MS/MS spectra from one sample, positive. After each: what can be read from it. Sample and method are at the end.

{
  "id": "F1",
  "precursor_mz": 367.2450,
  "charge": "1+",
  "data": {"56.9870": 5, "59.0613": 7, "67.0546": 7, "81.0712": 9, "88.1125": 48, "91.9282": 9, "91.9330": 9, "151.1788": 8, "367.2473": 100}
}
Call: Small ions: 88.1125 C5H14N+, 81.0712 C6H9+, 67.0546 C5H7+, 59.0613 C2H7N2+. Tentative formulas, best first: C17H31N6O3+ (58% of fragment height). RT 4.2 min.

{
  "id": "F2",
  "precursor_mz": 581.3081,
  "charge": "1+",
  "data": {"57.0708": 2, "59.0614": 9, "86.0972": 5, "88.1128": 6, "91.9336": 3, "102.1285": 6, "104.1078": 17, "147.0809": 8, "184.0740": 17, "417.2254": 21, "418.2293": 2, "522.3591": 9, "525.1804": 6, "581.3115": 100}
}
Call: Small ions: 104.1078 C5H14NO+, 102.1285 C6H16N+, 88.1128 C5H14N+, 86.0972 C5H12N+, 59.0614 C2H7N2+, 57.0708 C4H9+. Possible markers: 104.1078 (choline). RT 4.2 min.

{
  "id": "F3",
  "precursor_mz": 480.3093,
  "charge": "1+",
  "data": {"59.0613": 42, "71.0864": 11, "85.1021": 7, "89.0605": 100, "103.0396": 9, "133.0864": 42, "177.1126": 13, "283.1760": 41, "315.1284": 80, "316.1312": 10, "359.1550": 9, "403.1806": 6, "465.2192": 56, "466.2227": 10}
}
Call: Composition C23H47NO7P+; not identified further. A better scan would help confirm this. RT 4.2 min.

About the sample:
Organism: Homo sapiens
Instrument: Q-Exactive
Preparation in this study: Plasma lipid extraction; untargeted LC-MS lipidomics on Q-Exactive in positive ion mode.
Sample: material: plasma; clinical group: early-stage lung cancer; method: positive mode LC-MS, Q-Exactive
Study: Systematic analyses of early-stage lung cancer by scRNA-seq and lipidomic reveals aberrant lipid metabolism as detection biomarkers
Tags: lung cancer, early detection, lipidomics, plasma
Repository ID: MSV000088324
